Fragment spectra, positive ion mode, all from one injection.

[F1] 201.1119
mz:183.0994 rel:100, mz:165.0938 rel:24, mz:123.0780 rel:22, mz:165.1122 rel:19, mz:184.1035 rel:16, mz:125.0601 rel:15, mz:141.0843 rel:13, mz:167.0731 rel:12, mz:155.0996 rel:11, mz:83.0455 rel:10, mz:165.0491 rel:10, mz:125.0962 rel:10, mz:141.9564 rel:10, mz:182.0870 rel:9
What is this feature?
Tentative composition C10H17O4+. It comes off at 1.4 min.

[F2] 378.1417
mz:199.0611 rel:100 id:C10H10NNaO2+•, mz:140.0462 rel:36, mz:188.0689 rel:14 id:C9H11NNaO2+, mz:180.0893 rel:12 id:C9H12N2O2+•, mz:145.0524 rel:11 id:C9H7NO+•, mz:123.0433 rel:10 id:C7H7O2+, mz:167.0346 rel:10 id:C8H7O4+, mz:181.0481 rel:10 id:C7H7N3O3+•, mz:164.9864 rel:7, mz:205.0967 rel:7 id:C11H13N2O2+, mz:155.0684 rel:6 id:C6H12NaO3+, mz:225.1247 rel:6 id:C14H18NaO+, mz:291.0781 rel:6, mz:125.0445 rel:6
Best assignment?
Tentative composition C19H21N3NaO4+. This scan alone may not settle the call. It comes off at 0.9 min.

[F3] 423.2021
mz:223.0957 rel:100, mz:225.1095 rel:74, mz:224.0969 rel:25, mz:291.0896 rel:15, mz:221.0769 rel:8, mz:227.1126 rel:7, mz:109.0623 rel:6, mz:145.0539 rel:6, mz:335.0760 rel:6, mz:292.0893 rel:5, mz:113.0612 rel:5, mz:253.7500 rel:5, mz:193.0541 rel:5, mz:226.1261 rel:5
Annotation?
Tentative composition C22H31O8+. The call may need more than this one scan. Much of the strong signal is not assigned to this ion. It comes off at 1.3 min.

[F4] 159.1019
mz:141.0906 rel:100 id:C8H13O2+, mz:97.0641 rel:59 id:C6H9O+, mz:123.0792 rel:13, mz:99.0820 rel:10, mz:159.1004 rel:8 id:C8H15O3+ (precursor), mz:81.0701 rel:5 id:C6H9+, mz:106.9899 rel:5, mz:117.0871 rel:4, mz:113.0959 rel:4 id:C7H13O+, mz:140.0790 rel:4, mz:145.0336 rel:3, mz:98.0016 rel:2, mz:113.0591 rel:2, mz:84.0850 rel:2
What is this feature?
Likely formula C8H14O3 ([M+H]+, ion C8H15O3+). This scan alone may not settle the call. It comes off at 1.0 min.

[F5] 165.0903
mz:123.0806 rel:100 id:C8H11O+, mz:165.0930 rel:33, mz:147.0875 rel:11, mz:145.0526 rel:8, mz:84.9587 rel:5, mz:123.0586 rel:4, mz:149.0834 rel:4, mz:90.9495 rel:3
What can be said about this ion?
Ion formula C10H13O2+; adduct and structure open. This scan alone may not settle the call. It comes off at 1.2 min.

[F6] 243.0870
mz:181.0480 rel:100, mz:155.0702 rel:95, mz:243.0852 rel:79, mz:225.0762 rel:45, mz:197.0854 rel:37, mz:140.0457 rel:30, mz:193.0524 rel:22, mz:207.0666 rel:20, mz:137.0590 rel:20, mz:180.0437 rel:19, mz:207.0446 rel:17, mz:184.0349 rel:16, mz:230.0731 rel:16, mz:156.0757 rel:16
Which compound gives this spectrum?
Tentative composition C11H15O6+. It comes off at 1.1 min.

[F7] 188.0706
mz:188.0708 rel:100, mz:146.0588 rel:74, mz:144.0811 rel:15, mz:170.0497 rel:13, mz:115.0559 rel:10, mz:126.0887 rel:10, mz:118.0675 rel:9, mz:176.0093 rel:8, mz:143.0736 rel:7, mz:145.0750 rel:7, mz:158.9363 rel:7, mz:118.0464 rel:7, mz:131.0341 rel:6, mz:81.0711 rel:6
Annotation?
Ion formula C11H10NO2+; adduct and structure open. It comes off at 0.9 min.

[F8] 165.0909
mz:123.0799 rel:100 id:C8H11O+, mz:165.0912 rel:31 id:C10H13O2+ (precursor), mz:95.0845 rel:10 id:C7H11+, mz:128.9844 rel:7, mz:153.0469 rel:6, mz:121.0938 rel:6, mz:131.0482 rel:5 id:C9H7O+, mz:90.0124 rel:5, mz:102.9701 rel:4, mz:79.0545 rel:4, mz:147.0840 rel:3
What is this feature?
Likely formula C10H12O2 ([M+H]+, ion C10H13O2+). It comes off at 1.2 min.

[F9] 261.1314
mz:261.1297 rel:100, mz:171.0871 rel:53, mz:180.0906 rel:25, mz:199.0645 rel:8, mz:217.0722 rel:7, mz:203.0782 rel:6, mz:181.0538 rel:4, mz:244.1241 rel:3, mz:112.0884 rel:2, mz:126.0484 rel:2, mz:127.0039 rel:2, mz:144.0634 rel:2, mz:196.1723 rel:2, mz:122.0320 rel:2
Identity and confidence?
Ion formula C10H22NaO6+; adduct and structure open. This ion alone may not settle the call. It comes off at 0.9 min.

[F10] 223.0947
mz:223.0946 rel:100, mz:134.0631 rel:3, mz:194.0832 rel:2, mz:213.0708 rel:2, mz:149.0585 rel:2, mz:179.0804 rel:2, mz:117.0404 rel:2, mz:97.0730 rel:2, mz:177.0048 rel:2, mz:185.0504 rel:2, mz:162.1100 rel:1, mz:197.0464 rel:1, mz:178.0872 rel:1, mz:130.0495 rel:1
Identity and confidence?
Tentative composition C10H16NaO4+. This scan alone may not settle the call. It comes off at 1.4 min.

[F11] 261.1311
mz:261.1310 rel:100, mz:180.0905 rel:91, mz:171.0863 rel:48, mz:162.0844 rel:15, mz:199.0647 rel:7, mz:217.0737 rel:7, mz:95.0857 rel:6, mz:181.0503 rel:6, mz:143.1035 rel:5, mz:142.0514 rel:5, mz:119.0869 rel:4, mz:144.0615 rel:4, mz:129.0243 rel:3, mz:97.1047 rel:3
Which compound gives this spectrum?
Ion formula C10H22NaO6+; adduct and structure open. This ion alone may not settle the call. It comes off at 0.9 min.

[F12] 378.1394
mz:199.0599 rel:100 id:C9H11O5+, mz:155.0702 rel:24 id:C8H11O3+, mz:140.0444 rel:11, mz:181.0546 rel:11, mz:205.0972 rel:10, mz:180.0868 rel:9 id:C6H14NO5+, mz:200.0646 rel:7, mz:339.7102 rel:7, mz:127.0351 rel:6, mz:188.0705 rel:6 id:C11H10NO2+, mz:270.0154 rel:6, mz:162.9574 rel:6, mz:163.0622 rel:6, mz:166.0357 rel:6
What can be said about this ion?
Likely formula C15H20O10 ([M+NH4]+, ion C15H24NO10+). It comes off at 0.9 min.
Ranked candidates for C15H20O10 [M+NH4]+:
  Glucosyringic acid, COc1cc(C(=O)O)cc(OC)c1OC1OC(CO)C(O)C(O)C1O 0.10
  Benzoic acid + 1O, 2MeO, O-Hex, COc1cc(C(=O)OC2OC(CO)C(O)C(O)C2O)cc(OC)c1O 0.05
  none of these 0.85

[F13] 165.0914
mz:123.0800 rel:100 id:C8H11O+, mz:165.0942 rel:19, mz:124.0805 rel:15, mz:147.0793 rel:10, mz:95.0866 rel:7, mz:133.0146 rel:5, mz:84.9630 rel:5, mz:148.0860 rel:4, mz:155.0258 rel:4, mz:154.0570 rel:4, mz:123.0285 rel:4, mz:128.0287 rel:4, mz:108.0553 rel:3, mz:133.0846 rel:3
What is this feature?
Ion formula C10H13O2+; adduct and structure open. This scan alone may not settle the call. It comes off at 1.2 min.

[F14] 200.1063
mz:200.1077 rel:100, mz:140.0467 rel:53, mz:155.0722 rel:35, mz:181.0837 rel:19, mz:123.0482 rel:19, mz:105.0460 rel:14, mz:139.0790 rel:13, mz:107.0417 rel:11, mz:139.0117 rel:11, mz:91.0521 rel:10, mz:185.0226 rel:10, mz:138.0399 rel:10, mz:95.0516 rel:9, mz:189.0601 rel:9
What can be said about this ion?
Tentative composition C13H14NO+. This scan alone may not settle the call. It comes off at 1.0 min.

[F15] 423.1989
mz:223.0936 rel:100 id:C10H16NaO4+, mz:225.1088 rel:27 id:C10H18NaO4+, mz:291.0856 rel:11, mz:224.1006 rel:7, mz:139.0371 rel:5 id:C5H8NaO3+, mz:292.0937 rel:4, mz:221.0772 rel:4, mz:165.0546 rel:4, mz:227.0887 rel:3, mz:226.1088 rel:2, mz:207.0961 rel:2, mz:421.2208 rel:2
Which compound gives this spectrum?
Tentative composition C20H32NaO8+. Class: Macrolides and analogues. It comes off at 1.4 min.

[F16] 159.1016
mz:141.0914 rel:100 id:C8H13O2+, mz:97.0663 rel:45, mz:81.0701 rel:15 id:C6H9+, mz:123.0763 rel:14, mz:159.1002 rel:6 id:C8H15O3+ (precursor), mz:137.0401 rel:5, mz:115.0366 rel:4, mz:117.0119 rel:4, mz:142.0955 rel:4, mz:148.0580 rel:4, mz:111.0438 rel:3, mz:116.0292 rel:3, mz:105.0736 rel:3, mz:95.0874 rel:3
What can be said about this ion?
Likely formula C8H14O3 ([M+H]+, ion C8H15O3+). This scan alone may not settle the call. It comes off at 1.0 min.

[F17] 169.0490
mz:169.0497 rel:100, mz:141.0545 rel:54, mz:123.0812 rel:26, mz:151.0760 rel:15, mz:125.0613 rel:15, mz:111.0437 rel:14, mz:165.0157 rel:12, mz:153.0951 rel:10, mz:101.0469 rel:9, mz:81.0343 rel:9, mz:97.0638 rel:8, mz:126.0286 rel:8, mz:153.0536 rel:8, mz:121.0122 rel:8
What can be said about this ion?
Tentative composition C8H9O4+. It comes off at 1.4 min.

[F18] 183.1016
mz:183.1012 rel:100 id:C10H15O3+ (precursor), mz:165.0898 rel:49, mz:125.0593 rel:25 id:C7H9O2+, mz:123.0813 rel:13, mz:137.0951 rel:13 id:C9H13O+, mz:99.0439 rel:10 id:C5H7O2+, mz:97.0640 rel:9 id:C6H9O+, mz:155.1071 rel:8 id:C9H15O2+, mz:93.0703 rel:6 id:C7H9+, mz:113.0594 rel:5 id:C6H9O2+, mz:95.0847 rel:5 id:C7H11+, mz:147.0820 rel:4, mz:127.0762 rel:4 id:C7H11O2+, mz:109.1015 rel:3 id:C8H13+
Identity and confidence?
Likely formula C10H14O3 ([M+H]+, ion C10H15O3+). This scan alone may not settle the call. It comes off at 1.4 min.

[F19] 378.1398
mz:199.0598 rel:100 id:C9H11O5+, mz:155.0715 rel:29, mz:140.0468 rel:27 id:C7H8O3+•, mz:200.0636 rel:17, mz:180.0873 rel:14 id:C6H14NO5+, mz:123.0416 rel:11, mz:188.0709 rel:11 id:C11H10NO2+, mz:205.0952 rel:10, mz:303.0820 rel:10, mz:301.1273 rel:8 id:C14H21O7+, mz:173.0811 rel:8 id:C8H13O4+, mz:163.0756 rel:7 id:C10H11O2+, mz:85.0249 rel:7, mz:289.0926 rel:6 id:C12H17O8+
Annotation?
Likely formula C15H20O10 ([M+NH4]+, ion C15H24NO10+). It comes off at 0.9 min.
Ranked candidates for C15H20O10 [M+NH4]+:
  Glucosyringic acid, COc1cc(C(=O)O)cc(OC)c1OC1OC(CO)C(O)C(O)C1O 0.19
  Benzoic acid + 1O, 2MeO, O-Hex, COc1cc(C(=O)OC2OC(CO)C(O)C(O)C2O)cc(OC)c1O 0.04
  none of these 0.77

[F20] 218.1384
mz:183.1022 rel:100 id:C10H15O3+, mz:201.1116 rel:10 id:C10H17O4+, mz:184.1068 rel:10, mz:165.0863 rel:8, mz:141.0901 rel:8 id:C8H13O2+, mz:99.0441 rel:7 id:C5H7O2+, mz:113.0588 rel:4 id:C6H9O2+, mz:167.1045 rel:4, mz:136.0808 rel:4, mz:155.1157 rel:4, mz:185.1160 rel:4, mz:173.1256 rel:4, mz:198.0561 rel:4, mz:102.0543 rel:3
What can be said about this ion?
Likely formula C10H16O4 ([M+NH4]+, ion C10H20NO4+). This scan alone may not settle the call. It comes off at 1.3 min.
Ranked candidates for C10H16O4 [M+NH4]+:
  6,9-dioxo-decanoic acid, CC(=O)CCC(=O)CCCCC(=O)O 0.06
  2-[1-(carboxymethyl)cyclohexyl]acetic acid, O=C(O)CC1(CC(=O)O)CCCCC1 0.04
  CC12CCC3(C)C(C)(OOC3(C)O1)O2 0.03
  none of these 0.87

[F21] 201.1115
mz:183.1011 rel:100 id:C10H15O3+, mz:182.0904 rel:22, mz:125.0600 rel:15 id:C7H9O2+, mz:165.0916 rel:14 id:C10H13O2+, mz:155.1055 rel:10 id:C9H15O2+, mz:180.0722 rel:8, mz:151.0773 rel:7, mz:172.0824 rel:7, mz:99.0433 rel:7 id:C5H7O2+, mz:93.0709 rel:7, mz:95.0873 rel:7, mz:122.0664 rel:7, mz:170.0522 rel:7, mz:184.1368 rel:7
Which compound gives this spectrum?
Tentative composition C10H17O4+. It comes off at 1.4 min.

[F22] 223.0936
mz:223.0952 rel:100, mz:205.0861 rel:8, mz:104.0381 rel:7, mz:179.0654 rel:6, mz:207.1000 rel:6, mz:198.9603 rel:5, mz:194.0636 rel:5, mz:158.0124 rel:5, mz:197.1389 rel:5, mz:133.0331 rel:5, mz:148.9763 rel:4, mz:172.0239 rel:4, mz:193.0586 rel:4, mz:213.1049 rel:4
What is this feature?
Tentative composition C10H16NaO4+. This scan alone may not settle the call. It comes off at 1.3 min.

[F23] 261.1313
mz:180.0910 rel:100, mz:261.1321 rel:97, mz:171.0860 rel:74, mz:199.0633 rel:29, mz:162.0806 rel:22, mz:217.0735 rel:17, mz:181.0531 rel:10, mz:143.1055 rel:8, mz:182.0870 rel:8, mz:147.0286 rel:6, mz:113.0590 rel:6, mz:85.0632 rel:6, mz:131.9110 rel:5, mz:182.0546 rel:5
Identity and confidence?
Tentative composition C10H22NaO6+. This ion alone may not settle the call. It comes off at 0.9 min.

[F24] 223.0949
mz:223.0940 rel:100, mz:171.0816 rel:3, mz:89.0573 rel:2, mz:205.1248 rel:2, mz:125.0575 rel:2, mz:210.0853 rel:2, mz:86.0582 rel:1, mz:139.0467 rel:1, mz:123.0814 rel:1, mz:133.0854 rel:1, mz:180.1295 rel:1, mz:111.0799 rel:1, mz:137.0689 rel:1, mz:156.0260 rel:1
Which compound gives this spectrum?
Tentative composition C10H16NaO4+. This scan alone may not settle the call. It comes off at 1.3 min.

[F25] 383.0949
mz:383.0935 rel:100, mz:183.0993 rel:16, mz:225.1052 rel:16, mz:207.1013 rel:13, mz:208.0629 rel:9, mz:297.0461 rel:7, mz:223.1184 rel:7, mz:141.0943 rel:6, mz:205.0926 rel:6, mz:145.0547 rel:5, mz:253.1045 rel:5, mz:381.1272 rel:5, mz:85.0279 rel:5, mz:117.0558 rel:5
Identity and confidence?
Tentative composition C15H20NaO10+. This scan alone may not settle the call. It comes off at 0.9 min.

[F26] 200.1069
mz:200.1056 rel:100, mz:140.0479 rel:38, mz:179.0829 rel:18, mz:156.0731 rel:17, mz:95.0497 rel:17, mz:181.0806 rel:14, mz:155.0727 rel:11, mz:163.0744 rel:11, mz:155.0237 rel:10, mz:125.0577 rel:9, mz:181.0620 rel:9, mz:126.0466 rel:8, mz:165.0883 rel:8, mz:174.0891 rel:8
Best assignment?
Tentative composition C13H14NO+. It comes off at 1.1 min.

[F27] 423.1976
mz:223.0945 rel:100 id:C10H16NaO4+, mz:225.1091 rel:41 id:C10H18NaO4+, mz:291.0864 rel:15, mz:224.0898 rel:5, mz:226.1089 rel:4, mz:139.0408 rel:4, mz:292.0848 rel:3, mz:158.9702 rel:3, mz:233.0835 rel:3, mz:252.0666 rel:3, mz:183.2019 rel:2, mz:123.0441 rel:2, mz:165.0541 rel:2, mz:235.0077 rel:2
What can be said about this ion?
Tentative composition C20H32NaO8+. It comes off at 1.4 min.

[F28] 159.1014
mz:141.0910 rel:100 id:C8H13O2+, mz:97.0652 rel:34 id:C6H9O+, mz:159.0993 rel:11, mz:123.0810 rel:10 id:C8H11O+, mz:142.0935 rel:7, mz:140.0376 rel:5, mz:81.0714 rel:4, mz:141.0564 rel:4, mz:116.9787 rel:3, mz:99.0830 rel:3, mz:118.0910 rel:3, mz:95.0866 rel:3, mz:140.0629 rel:2, mz:101.0616 rel:2
Which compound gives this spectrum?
Ion formula C8H15O3+; adduct and structure open. This scan alone may not settle the call. It comes off at 1.0 min.

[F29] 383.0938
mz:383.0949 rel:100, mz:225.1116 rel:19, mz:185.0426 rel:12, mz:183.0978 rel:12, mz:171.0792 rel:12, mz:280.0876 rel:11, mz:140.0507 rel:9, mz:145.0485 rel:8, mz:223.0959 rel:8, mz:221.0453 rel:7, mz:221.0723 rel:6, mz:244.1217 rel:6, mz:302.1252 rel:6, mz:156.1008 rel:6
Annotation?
Tentative composition C15H20NaO10+. This ion alone may not settle the call. It comes off at 0.9 min.
